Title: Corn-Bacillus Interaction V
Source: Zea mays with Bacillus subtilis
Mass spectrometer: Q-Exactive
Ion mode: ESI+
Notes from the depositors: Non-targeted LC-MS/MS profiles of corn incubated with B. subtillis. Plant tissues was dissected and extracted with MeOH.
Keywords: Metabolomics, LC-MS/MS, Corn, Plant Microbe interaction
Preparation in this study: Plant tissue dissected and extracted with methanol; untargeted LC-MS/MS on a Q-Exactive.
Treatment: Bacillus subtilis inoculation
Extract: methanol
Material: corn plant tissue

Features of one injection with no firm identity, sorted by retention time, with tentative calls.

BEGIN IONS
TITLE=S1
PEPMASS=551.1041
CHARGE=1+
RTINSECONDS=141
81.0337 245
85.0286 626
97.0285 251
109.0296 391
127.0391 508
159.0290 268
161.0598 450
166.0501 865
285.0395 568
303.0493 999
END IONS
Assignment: Small ions: 85.0286 C4H5O2+.

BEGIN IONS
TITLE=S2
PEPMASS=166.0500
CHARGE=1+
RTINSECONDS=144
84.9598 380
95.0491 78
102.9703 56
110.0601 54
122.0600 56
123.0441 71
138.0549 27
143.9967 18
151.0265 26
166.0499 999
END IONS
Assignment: Composition C8H8NO3+; not identified further. Possibly formed in the source.

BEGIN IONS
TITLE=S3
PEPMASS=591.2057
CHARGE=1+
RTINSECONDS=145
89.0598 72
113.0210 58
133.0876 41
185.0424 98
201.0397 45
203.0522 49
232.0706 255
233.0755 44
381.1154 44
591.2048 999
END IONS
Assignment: Ion C27H36NaO13+, likely [M+Na]+ of C27H36O13; structure open. Confidence 0.99.
Structure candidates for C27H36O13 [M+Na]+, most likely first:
- 0.06 Citrusin B, COc1cc(C(O)C(CO)Oc2c(OC)cc(C=CCO)cc2OC)ccc1OC1OC(CO)C(O)C(O)C1O
- 0.05 COc1cc(C(O)C(COC2OC(CO)C(O)C(O)C2O)Oc2c(OC)cc(C=CCO)cc2OC)ccc1O
- 0.05 Guaiacylglycerol beta-sinapyl ether 7-O-glucoside, COc1cc(C(OC2OC(CO)C(O)C(O)C2O)C(CO)Oc2c(OC)cc(C=CCO)cc2OC)ccc1O
- 0.84 not listed
Peak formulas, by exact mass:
- 591.2048 C27H36NaO13+ precursor
- 381.1154 C16H22NaO9+
- 232.0706 C11H13NaO4+•
- 203.0522 C6H12NaO6+
- 201.0397 C8H9O6+
- 185.0424 C6H10NaO5+
- 113.0210 C3H6NaO3+
- 89.0598 C4H9O2+

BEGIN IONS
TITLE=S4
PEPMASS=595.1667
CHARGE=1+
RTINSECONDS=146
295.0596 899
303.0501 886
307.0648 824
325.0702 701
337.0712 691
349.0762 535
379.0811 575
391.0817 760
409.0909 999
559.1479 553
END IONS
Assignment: Mass differences fit 2 H2O to 559.1479.

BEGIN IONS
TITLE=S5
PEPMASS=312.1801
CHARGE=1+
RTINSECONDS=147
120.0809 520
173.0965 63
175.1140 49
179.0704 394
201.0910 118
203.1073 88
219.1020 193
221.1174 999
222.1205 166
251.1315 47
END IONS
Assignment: Mass differences fit C3H9NO2 to 221.1174. Tentative formulas, best first: C16H26NO5+ 0.69. Assuming C16H26NO5+: fragment formulas: 221.1174 C13H17O3+, 219.1020 C13H15O3+, 203.1073 C13H15O2+, 201.0910 C13H13O2+, 179.0704 C10H11O3+, 120.0809 C8H10N+.

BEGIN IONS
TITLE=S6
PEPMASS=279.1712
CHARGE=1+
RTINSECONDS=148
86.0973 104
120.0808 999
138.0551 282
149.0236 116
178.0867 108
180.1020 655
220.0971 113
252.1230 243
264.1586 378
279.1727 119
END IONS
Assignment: Ion C15H23N2O3+, likely [M+H]+ of C15H22N2O3; structure open. Class: Carboxylic acids and derivatives. Confidence 0.81.
Peak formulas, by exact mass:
- 279.1727 C15H23N2O3+ precursor
- 220.0971 C12H14NO3+ (C3H9N lost)
- 180.1020 C10H14NO2+ (C5H9NO lost)
- 178.0867 C10H12NO2+
- 149.0236 C8H5O3+
- 138.0551 C7H8NO2+
- 120.0808 C8H10N+
- 86.0973 C5H12N+

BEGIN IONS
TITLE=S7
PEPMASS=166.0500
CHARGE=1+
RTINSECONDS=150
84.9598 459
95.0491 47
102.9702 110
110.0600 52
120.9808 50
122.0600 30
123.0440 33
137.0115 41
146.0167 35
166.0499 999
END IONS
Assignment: Best ion formula, uncertain: C8H8NO3+. Possibly formed in the source.

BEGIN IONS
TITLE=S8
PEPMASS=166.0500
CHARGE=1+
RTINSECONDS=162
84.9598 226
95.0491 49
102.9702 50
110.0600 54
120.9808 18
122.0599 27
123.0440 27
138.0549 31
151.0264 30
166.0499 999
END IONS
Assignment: Likely calcium adduct ion: CaC2H12N3O3+. Confidence 0.59.

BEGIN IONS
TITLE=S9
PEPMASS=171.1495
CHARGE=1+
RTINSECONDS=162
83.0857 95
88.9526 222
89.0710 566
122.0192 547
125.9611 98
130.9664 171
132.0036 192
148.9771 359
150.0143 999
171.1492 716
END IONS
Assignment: Best ion formula, uncertain: C9H19N2O+. This spectrum alone may not be enough to confirm it. Much of the strong signal is not assigned to this ion.

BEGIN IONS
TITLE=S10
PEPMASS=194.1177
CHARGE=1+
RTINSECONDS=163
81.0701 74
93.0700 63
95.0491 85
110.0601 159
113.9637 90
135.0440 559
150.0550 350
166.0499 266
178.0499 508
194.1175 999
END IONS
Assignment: Ion C11H16NO2+, likely [M+H]+ of C11H15NO2; structure open. Confidence 0.70.
Peak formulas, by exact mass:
- 194.1175 C11H16NO2+ precursor
- 150.0550 C8H8NO2+ (C3H8 lost)
- 135.0440 C8H7O2+ (C3H9N lost)
- 110.0601 C6H8NO+ (C5H8O lost)
- 95.0491 C6H7O+ (C5H9NO lost)
- 93.0700 C7H9+
- 81.0701 C6H9+

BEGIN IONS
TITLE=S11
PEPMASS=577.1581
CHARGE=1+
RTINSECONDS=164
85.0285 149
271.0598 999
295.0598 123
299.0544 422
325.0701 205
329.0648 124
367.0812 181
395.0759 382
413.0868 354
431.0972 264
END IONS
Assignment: Ion C27H29O14+, likely [M+H]+ of C27H28O14; structure open. A better scan would help confirm this. Confidence 0.79.
Peak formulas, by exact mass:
- 431.0972 C21H19O10+
- 413.0868 C21H17O9+
- 395.0759 C21H15O8+
- 367.0812 C20H15O7+
- 329.0648 C17H13O7+
- 325.0701 C18H13O6+
- 299.0544 C16H11O6+
- 295.0598 C17H11O5+
- 271.0598 C15H11O5+
- 85.0285 C4H5O2+

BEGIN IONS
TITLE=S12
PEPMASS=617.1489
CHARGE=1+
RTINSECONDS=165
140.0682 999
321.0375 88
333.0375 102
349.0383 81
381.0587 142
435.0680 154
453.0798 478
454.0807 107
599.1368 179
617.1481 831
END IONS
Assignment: Composition C27H30NaO15+; not identified further.

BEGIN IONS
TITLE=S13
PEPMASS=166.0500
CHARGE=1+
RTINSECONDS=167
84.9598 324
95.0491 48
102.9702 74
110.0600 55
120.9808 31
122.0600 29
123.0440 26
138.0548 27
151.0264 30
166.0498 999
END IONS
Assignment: Likely calcium adduct ion: CaC2H12N3O3+. Confidence 0.59.

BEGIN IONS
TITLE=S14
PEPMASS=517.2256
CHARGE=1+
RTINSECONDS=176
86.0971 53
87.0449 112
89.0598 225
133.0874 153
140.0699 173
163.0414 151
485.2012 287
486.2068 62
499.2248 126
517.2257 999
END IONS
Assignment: Mass differences fit CH4O to 485.2012. Small ions: 89.0598 C4H9O2+, 87.0449 C4H7O2+, 86.0971 C5H12N+. Often a marker: 89.0598 (polyethylene glycol unit), 86.0971 (leucine or isoleucine immonium); isomers are possible.

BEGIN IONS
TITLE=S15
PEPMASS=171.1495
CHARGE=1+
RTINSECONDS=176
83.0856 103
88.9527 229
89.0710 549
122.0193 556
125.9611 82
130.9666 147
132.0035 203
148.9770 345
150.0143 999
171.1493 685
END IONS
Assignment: Best ion formula, uncertain: C9H19N2O+. This spectrum alone may not be enough to confirm it. Much of the strong signal is not assigned to this ion.

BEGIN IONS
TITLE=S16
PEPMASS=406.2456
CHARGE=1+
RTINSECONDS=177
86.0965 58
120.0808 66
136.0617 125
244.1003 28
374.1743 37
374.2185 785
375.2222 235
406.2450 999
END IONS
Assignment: Mass differences fit CH4O to 374.2185. Small ions: 120.0808 C8H10N+, 86.0965 C5H12N+.

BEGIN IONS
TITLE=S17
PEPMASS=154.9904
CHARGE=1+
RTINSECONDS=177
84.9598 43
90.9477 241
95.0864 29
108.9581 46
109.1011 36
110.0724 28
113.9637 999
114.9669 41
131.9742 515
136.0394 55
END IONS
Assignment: Reads as inorganic or metal-containing ion. Confidence 0.80.

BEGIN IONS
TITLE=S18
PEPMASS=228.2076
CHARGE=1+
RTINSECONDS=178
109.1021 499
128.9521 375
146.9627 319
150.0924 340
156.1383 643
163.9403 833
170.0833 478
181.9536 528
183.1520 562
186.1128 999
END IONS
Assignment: Best ion formula, uncertain: C12H26N3O+. A better scan would help confirm this.

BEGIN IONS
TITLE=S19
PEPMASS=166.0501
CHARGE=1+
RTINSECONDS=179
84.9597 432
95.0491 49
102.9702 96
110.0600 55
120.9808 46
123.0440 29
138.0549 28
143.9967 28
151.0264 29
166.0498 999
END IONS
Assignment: Likely calcium adduct ion: CaC2H12N3O3+. Confidence 0.59.

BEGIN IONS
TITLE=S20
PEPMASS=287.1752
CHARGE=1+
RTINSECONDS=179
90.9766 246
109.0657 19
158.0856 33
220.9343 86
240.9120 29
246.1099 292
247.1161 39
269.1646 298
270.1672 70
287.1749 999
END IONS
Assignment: Best ion formula, uncertain: C17H23N2O2+.

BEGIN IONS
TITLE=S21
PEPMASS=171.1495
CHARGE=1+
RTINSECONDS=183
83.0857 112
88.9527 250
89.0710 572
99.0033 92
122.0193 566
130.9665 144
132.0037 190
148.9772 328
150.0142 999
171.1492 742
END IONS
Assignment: Best ion formula, uncertain: C9H19N2O+. This spectrum alone may not be enough to confirm it. Much of the strong signal is not assigned to this ion.

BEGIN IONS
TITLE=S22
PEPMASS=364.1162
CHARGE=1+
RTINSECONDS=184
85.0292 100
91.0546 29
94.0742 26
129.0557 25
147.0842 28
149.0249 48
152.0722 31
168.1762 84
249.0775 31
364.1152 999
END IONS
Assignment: Small ions: 129.0557 C6H9O3+, 91.0546 C7H7+, 85.0292 C4H5O2+. Often a marker: 91.0546 (benzyl or tropylium); isomers are possible.

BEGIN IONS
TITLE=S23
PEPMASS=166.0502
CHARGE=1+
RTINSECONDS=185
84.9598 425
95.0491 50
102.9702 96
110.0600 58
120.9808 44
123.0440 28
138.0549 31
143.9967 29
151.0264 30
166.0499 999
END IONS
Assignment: Likely calcium adduct ion: CaC2H12N3O3+. Confidence 0.59.

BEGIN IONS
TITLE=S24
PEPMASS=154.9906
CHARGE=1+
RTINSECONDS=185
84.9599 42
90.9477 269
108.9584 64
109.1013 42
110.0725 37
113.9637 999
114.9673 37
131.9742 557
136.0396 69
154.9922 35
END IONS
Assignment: Reads as inorganic or metal-containing ion. Confidence 0.80.

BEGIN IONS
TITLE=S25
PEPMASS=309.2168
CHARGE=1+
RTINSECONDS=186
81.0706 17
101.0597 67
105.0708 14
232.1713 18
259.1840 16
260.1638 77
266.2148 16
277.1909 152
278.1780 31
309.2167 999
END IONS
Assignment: Best ion formula, uncertain: C17H29N2O3+. A better scan would help confirm this. Confidence 0.71.
Peak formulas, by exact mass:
- 309.2167 C17H29N2O3+ precursor
- 277.1909 C16H25N2O2+ (CH4O lost)
- 260.1638 C16H22NO2+ (CH7NO lost)
- 105.0708 C8H9+
- 101.0597 C5H9O2+
- 81.0706 C6H9+

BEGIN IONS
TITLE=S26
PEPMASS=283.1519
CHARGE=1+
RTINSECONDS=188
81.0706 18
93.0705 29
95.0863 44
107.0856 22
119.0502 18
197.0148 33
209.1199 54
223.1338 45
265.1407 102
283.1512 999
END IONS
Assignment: Ion C13H24NaO5+, likely [M+Na]+ of C13H24O5; structure open. Confidence 0.89.
Peak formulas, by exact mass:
- 283.1512 C13H24NaO5+ precursor
- 265.1407 C13H22NaO4+ (H2O lost)
- 223.1338 C13H19O3+ (H5NaO2 lost)
- 119.0502 C8H7O+
- 107.0856 C8H11+
- 95.0863 C7H11+
- 93.0705 C7H9+
- 81.0706 C6H9+

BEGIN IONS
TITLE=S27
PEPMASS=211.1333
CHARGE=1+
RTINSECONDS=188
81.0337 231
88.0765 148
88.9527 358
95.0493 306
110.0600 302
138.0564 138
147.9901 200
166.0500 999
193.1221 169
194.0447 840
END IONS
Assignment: Composition C12H19O3+; not identified further. A better scan would help confirm this. Much of the strong signal is not assigned to this ion.

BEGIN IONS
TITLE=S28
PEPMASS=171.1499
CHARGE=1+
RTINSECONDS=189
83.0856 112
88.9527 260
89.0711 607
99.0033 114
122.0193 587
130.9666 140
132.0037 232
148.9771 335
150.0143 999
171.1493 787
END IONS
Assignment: Best ion formula, uncertain: C9H19N2O+. This spectrum alone may not be enough to confirm it. Much of the strong signal is not assigned to this ion.

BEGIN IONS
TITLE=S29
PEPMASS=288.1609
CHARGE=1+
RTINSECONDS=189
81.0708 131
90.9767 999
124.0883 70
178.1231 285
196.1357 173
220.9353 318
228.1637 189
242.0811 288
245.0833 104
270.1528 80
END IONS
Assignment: Best ion formula, uncertain: C17H22NO3+. A better scan would help confirm this. Much of the strong signal is not assigned to this ion.

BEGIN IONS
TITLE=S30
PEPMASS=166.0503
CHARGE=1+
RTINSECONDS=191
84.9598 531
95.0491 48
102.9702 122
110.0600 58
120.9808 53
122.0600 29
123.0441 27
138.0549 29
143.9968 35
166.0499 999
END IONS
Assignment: Likely calcium adduct ion: CaC2H12N3O3+. Confidence 0.59.
